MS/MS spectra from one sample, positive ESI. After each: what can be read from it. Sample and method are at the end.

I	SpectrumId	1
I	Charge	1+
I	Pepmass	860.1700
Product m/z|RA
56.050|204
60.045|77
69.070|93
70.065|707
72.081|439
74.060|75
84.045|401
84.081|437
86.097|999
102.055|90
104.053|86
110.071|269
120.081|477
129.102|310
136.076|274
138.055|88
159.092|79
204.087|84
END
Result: By mass alone: 159.092 C10H11N2+, 138.055 C7H8NO2+, 136.076 C8H10NO+, 129.102 C6H13N2O+, 120.081 C8H10N+, 110.071 C5H8N3+, 102.055 C4H8NO2+, 86.097 C5H12N+, 84.081 C5H10N+, 84.045 C4H6NO+, 74.060 C3H8NO+, 72.081 C4H10N+, 70.065 C4H8N+, 69.070 C5H9+, 60.045 C2H6NO+, 56.050 C3H6N+. Often a marker: 136.076 (tyrosine immonium), 120.081 (phenylalanine immonium), 110.071 (histidine immonium); isomers are possible. Retention 324 s.

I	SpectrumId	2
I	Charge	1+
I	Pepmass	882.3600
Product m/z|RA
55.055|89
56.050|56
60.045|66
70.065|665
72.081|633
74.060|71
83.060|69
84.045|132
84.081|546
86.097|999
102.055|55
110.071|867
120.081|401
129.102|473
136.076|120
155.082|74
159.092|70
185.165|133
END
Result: By mass alone: 159.092 C10H11N2+, 155.082 C7H11N2O2+, 136.076 C8H10NO+, 129.102 C6H13N2O+, 120.081 C8H10N+, 110.071 C5H8N3+, 102.055 C4H8NO2+, 86.097 C5H12N+, 84.081 C5H10N+, 84.045 C4H6NO+, 83.060 C4H7N2+, 74.060 C3H8NO+, 72.081 C4H10N+, 70.065 C4H8N+, 60.045 C2H6NO+, 56.050 C3H6N+, 55.055 C4H7+. Often a marker: 120.081 (phenylalanine immonium), 110.071 (histidine immonium), 86.097 (leucine or isoleucine immonium); isomers are possible. Retention 271 s.

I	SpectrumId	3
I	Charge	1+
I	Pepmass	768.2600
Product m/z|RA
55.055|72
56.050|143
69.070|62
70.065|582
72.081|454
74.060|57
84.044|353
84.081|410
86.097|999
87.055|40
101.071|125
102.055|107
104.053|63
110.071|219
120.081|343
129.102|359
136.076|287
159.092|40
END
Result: By mass alone: 136.076 C8H10NO+, 129.102 C6H13N2O+, 120.081 C8H10N+, 110.071 C5H8N3+, 102.055 C4H8NO2+, 101.071 C4H9N2O+, 86.097 C5H12N+, 84.081 C5H10N+, 84.044 C4H6NO+, 74.060 C3H8NO+, 72.081 C4H10N+, 70.065 C4H8N+, 69.070 C5H9+, 56.050 C3H6N+, 55.055 C4H7+. Often a marker: 136.076 (tyrosine immonium), 120.081 (phenylalanine immonium), 110.071 (histidine immonium); isomers are possible. Retention 332 s.

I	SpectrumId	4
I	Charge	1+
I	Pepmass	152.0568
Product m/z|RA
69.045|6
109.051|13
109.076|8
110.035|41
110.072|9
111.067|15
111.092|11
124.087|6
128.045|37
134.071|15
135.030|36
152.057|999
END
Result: The ion is C5H6N5O+. Retention 706 s.

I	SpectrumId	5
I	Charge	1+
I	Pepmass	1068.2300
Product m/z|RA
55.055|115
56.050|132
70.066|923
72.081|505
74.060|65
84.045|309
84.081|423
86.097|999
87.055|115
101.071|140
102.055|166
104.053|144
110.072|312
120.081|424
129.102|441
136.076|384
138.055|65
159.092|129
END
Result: By mass alone: 159.092 C10H11N2+, 138.055 C7H8NO2+, 136.076 C8H10NO+, 129.102 C6H13N2O+, 120.081 C8H10N+, 110.072 C5H8N3+, 102.055 C4H8NO2+, 101.071 C4H9N2O+, 87.055 C3H7N2O+, 86.097 C5H12N+, 84.081 C5H10N+, 84.045 C4H6NO+, 74.060 C3H8NO+, 72.081 C4H10N+, 70.066 C4H8N+, 56.050 C3H6N+, 55.055 C4H7+. Often a marker: 136.076 (tyrosine immonium), 120.081 (phenylalanine immonium), 110.072 (histidine immonium); isomers are possible. Retention 317 s.

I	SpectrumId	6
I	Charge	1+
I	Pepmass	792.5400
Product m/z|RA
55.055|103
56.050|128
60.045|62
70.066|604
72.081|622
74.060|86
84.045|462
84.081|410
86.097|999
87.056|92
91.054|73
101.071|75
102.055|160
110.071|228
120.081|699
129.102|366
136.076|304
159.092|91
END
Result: By mass alone: 159.092 C10H11N2+, 136.076 C8H10NO+, 129.102 C6H13N2O+, 120.081 C8H10N+, 110.071 C5H8N3+, 102.055 C4H8NO2+, 101.071 C4H9N2O+, 91.054 C7H7+, 87.056 C3H7N2O+, 86.097 C5H12N+, 84.081 C5H10N+, 84.045 C4H6NO+, 74.060 C3H8NO+, 72.081 C4H10N+, 70.066 C4H8N+, 60.045 C2H6NO+, 56.050 C3H6N+, 55.055 C4H7+. Often a marker: 136.076 (tyrosine immonium), 120.081 (phenylalanine immonium), 110.071 (histidine immonium); isomers are possible. Retention 311 s.

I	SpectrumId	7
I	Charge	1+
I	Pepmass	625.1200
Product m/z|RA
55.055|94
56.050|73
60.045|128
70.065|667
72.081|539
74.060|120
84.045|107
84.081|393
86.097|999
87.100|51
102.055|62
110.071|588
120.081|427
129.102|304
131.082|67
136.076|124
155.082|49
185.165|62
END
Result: By mass alone: 136.076 C8H10NO+, 131.082 C5H11N2O2+, 129.102 C6H13N2O+, 120.081 C8H10N+, 110.071 C5H8N3+, 102.055 C4H8NO2+, 86.097 C5H12N+, 84.081 C5H10N+, 84.045 C4H6NO+, 74.060 C3H8NO+, 72.081 C4H10N+, 70.065 C4H8N+, 60.045 C2H6NO+, 56.050 C3H6N+, 55.055 C4H7+. Often a marker: 120.081 (phenylalanine immonium), 110.071 (histidine immonium), 86.097 (leucine or isoleucine immonium); isomers are possible. Retention 265 s.

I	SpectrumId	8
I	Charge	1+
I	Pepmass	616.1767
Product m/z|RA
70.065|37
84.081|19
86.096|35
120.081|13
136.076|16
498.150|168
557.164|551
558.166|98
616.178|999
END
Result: By mass alone: 86.096 C5H12N+, 70.065 C4H8N+. Retention 315 s.

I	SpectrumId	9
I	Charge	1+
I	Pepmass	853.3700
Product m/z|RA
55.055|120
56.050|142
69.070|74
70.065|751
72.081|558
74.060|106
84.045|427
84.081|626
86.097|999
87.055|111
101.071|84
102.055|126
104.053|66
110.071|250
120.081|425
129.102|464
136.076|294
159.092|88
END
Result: By mass alone: 159.092 C10H11N2+, 136.076 C8H10NO+, 129.102 C6H13N2O+, 120.081 C8H10N+, 110.071 C5H8N3+, 102.055 C4H8NO2+, 101.071 C4H9N2O+, 87.055 C3H7N2O+, 86.097 C5H12N+, 84.081 C5H10N+, 84.045 C4H6NO+, 74.060 C3H8NO+, 72.081 C4H10N+, 70.065 C4H8N+, 69.070 C5H9+, 56.050 C3H6N+, 55.055 C4H7+. Often a marker: 136.076 (tyrosine immonium), 120.081 (phenylalanine immonium), 110.071 (histidine immonium); isomers are possible. Retention 272 s.

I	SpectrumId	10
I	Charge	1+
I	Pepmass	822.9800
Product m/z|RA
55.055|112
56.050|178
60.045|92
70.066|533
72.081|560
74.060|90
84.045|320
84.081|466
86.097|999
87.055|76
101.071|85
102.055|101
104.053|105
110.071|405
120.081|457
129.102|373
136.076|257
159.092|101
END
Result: By mass alone: 159.092 C10H11N2+, 136.076 C8H10NO+, 129.102 C6H13N2O+, 120.081 C8H10N+, 110.071 C5H8N3+, 102.055 C4H8NO2+, 101.071 C4H9N2O+, 87.055 C3H7N2O+, 86.097 C5H12N+, 84.081 C5H10N+, 84.045 C4H6NO+, 74.060 C3H8NO+, 72.081 C4H10N+, 70.066 C4H8N+, 60.045 C2H6NO+, 56.050 C3H6N+, 55.055 C4H7+. Often a marker: 136.076 (tyrosine immonium), 120.081 (phenylalanine immonium), 110.071 (histidine immonium); isomers are possible. Retention 307 s.

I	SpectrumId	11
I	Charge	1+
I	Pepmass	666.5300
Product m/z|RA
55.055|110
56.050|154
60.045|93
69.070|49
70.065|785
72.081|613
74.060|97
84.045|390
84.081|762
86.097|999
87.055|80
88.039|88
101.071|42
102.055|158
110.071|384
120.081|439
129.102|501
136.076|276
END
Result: By mass alone: 136.076 C8H10NO+, 129.102 C6H13N2O+, 120.081 C8H10N+, 110.071 C5H8N3+, 102.055 C4H8NO2+, 88.039 C3H6NO2+, 87.055 C3H7N2O+, 86.097 C5H12N+, 84.081 C5H10N+, 84.045 C4H6NO+, 74.060 C3H8NO+, 72.081 C4H10N+, 70.065 C4H8N+, 60.045 C2H6NO+, 56.050 C3H6N+, 55.055 C4H7+. Often a marker: 136.076 (tyrosine immonium), 120.081 (phenylalanine immonium), 110.071 (histidine immonium); isomers are possible. Retention 270 s.

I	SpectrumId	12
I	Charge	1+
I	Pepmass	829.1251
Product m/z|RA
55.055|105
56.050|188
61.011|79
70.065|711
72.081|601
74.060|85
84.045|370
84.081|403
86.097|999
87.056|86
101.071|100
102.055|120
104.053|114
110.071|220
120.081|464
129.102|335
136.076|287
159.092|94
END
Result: By mass alone: 159.092 C10H11N2+, 136.076 C8H10NO+, 129.102 C6H13N2O+, 120.081 C8H10N+, 110.071 C5H8N3+, 102.055 C4H8NO2+, 101.071 C4H9N2O+, 87.056 C3H7N2O+, 86.097 C5H12N+, 84.081 C5H10N+, 84.045 C4H6NO+, 74.060 C3H8NO+, 72.081 C4H10N+, 70.065 C4H8N+, 56.050 C3H6N+, 55.055 C4H7+. Often a marker: 136.076 (tyrosine immonium), 120.081 (phenylalanine immonium), 110.071 (histidine immonium); isomers are possible. Retention 325 s.

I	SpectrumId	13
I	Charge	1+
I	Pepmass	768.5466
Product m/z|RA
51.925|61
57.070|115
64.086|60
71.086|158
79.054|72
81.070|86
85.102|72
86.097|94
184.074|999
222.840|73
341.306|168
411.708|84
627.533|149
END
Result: By mass alone: 86.097 C5H12N+, 85.102 C6H13+, 81.070 C6H9+, 79.054 C6H7+, 71.086 C5H11+, 57.070 C4H9+. Retention 497 s.

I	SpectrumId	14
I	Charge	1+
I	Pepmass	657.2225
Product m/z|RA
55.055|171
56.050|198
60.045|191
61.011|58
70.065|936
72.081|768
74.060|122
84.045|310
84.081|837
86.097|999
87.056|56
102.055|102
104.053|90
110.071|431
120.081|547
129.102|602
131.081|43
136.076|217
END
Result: By mass alone: 136.076 C8H10NO+, 129.102 C6H13N2O+, 120.081 C8H10N+, 110.071 C5H8N3+, 102.055 C4H8NO2+, 87.056 C3H7N2O+, 86.097 C5H12N+, 84.081 C5H10N+, 84.045 C4H6NO+, 74.060 C3H8NO+, 72.081 C4H10N+, 70.065 C4H8N+, 60.045 C2H6NO+, 56.050 C3H6N+, 55.055 C4H7+. Often a marker: 136.076 (tyrosine immonium), 120.081 (phenylalanine immonium), 110.071 (histidine immonium); isomers are possible. Tentative formulas, best first: C31H37N4O10S+ 0.10. Retention 274 s.

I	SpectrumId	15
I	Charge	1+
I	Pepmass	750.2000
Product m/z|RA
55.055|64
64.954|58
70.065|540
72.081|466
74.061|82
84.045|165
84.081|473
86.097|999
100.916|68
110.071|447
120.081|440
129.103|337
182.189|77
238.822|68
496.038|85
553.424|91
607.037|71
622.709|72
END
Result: By mass alone: 129.103 C6H13N2O+, 120.081 C8H10N+, 110.071 C5H8N3+, 86.097 C5H12N+, 84.081 C5H10N+, 84.045 C4H6NO+, 74.061 C3H8NO+, 72.081 C4H10N+, 70.065 C4H8N+, 55.055 C4H7+. Often a marker: 120.081 (phenylalanine immonium), 110.071 (histidine immonium), 86.097 (leucine or isoleucine immonium); isomers are possible. Retention 382 s.

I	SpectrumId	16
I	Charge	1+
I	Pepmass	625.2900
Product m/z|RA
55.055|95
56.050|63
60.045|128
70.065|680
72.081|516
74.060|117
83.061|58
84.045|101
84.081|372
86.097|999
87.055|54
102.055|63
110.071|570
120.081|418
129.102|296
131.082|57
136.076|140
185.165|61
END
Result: By mass alone: 136.076 C8H10NO+, 131.082 C5H11N2O2+, 129.102 C6H13N2O+, 120.081 C8H10N+, 110.071 C5H8N3+, 102.055 C4H8NO2+, 87.055 C3H7N2O+, 86.097 C5H12N+, 84.081 C5H10N+, 84.045 C4H6NO+, 83.061 C4H7N2+, 74.060 C3H8NO+, 72.081 C4H10N+, 70.065 C4H8N+, 60.045 C2H6NO+, 56.050 C3H6N+, 55.055 C4H7+. Often a marker: 120.081 (phenylalanine immonium), 110.071 (histidine immonium), 86.097 (leucine or isoleucine immonium); isomers are possible. Retention 271 s.

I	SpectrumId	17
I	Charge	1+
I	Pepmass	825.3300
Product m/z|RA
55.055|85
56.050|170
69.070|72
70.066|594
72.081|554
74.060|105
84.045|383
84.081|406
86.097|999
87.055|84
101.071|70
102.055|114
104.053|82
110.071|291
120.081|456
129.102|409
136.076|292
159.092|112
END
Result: By mass alone: 159.092 C10H11N2+, 136.076 C8H10NO+, 129.102 C6H13N2O+, 120.081 C8H10N+, 110.071 C5H8N3+, 102.055 C4H8NO2+, 101.071 C4H9N2O+, 87.055 C3H7N2O+, 86.097 C5H12N+, 84.081 C5H10N+, 84.045 C4H6NO+, 74.060 C3H8NO+, 72.081 C4H10N+, 70.066 C4H8N+, 69.070 C5H9+, 56.050 C3H6N+, 55.055 C4H7+. Often a marker: 136.076 (tyrosine immonium), 120.081 (phenylalanine immonium), 110.071 (histidine immonium); isomers are possible. Retention 310 s.

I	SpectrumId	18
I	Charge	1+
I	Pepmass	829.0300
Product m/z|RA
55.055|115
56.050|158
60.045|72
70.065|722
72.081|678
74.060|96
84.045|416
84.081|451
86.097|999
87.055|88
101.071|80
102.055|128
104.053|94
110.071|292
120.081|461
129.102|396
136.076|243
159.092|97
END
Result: By mass alone: 159.092 C10H11N2+, 136.076 C8H10NO+, 129.102 C6H13N2O+, 120.081 C8H10N+, 110.071 C5H8N3+, 102.055 C4H8NO2+, 101.071 C4H9N2O+, 87.055 C3H7N2O+, 86.097 C5H12N+, 84.081 C5H10N+, 84.045 C4H6NO+, 74.060 C3H8NO+, 72.081 C4H10N+, 70.065 C4H8N+, 60.045 C2H6NO+, 56.050 C3H6N+, 55.055 C4H7+. Often a marker: 136.076 (tyrosine immonium), 120.081 (phenylalanine immonium), 110.071 (histidine immonium); isomers are possible. Retention 302 s.

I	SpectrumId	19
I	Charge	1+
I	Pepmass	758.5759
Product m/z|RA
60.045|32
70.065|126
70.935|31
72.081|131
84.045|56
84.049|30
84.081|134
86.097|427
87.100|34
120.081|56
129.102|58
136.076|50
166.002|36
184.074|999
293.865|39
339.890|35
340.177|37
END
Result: By mass alone: 129.102 C6H13N2O+, 120.081 C8H10N+, 86.097 C5H12N+, 84.081 C5H10N+, 84.045 C4H6NO+, 72.081 C4H10N+, 70.065 C4H8N+. Retention 385 s.

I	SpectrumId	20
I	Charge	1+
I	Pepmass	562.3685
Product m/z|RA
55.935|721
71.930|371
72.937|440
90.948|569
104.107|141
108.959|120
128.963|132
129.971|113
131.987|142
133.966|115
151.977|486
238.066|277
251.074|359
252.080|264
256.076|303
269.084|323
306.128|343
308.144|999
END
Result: By mass alone: 104.107 C5H14NO+. Retention 449 s.

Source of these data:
Species: Mus musculus
Acquired on: Q Exactive
Preparation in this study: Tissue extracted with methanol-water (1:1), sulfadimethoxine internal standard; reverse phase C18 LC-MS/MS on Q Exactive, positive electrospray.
Extract: methanol-water (1:1)
Method: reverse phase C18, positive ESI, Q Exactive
Material: ileum
Title: ABX 3D Mouse Plates 1-16
Tags: 3DMouse
